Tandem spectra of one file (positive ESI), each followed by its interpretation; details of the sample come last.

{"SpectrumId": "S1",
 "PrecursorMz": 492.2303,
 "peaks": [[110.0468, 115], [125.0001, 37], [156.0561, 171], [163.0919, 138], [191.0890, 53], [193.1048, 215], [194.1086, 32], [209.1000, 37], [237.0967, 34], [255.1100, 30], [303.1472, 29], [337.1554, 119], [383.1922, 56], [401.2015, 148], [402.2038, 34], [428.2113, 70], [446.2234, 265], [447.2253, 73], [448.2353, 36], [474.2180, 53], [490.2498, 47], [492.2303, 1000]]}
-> Neutral losses: H2O to 474.2180, CH2O2 to 446.2234, CH2O2 + H2O to 428.2113. RT = 3.0 min

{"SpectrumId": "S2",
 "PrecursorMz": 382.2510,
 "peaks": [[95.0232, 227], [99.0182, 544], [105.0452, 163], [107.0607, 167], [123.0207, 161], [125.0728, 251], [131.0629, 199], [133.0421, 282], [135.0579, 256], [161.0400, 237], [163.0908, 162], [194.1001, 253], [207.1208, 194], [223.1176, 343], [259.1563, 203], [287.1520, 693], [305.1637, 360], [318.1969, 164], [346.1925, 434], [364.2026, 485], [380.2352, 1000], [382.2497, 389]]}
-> By mass alone: 107.0607 C6H7N2+, 105.0452 C6H5N2+, 99.0182 C3H3N2O2+, 95.0232 C4H3N2O+. RT = 3.0 min

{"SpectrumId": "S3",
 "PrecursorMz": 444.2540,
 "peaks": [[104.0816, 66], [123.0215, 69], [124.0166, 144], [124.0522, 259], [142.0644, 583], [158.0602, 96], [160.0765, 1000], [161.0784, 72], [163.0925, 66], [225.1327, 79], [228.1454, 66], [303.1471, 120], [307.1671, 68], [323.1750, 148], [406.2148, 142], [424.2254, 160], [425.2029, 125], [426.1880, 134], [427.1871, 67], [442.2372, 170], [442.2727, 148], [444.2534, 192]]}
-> By mass alone: 142.0644 C10H8N+, 104.0816 C3H10N3O+. RT = 3.0 min

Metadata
Organism: Cantharellus cascadensis
Instrument: impact HD
Extract: methanol
Material: mushroom fruiting body tissue
Setting: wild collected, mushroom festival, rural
Data set: Mount Pisgah Mushrooms 2019 Samples
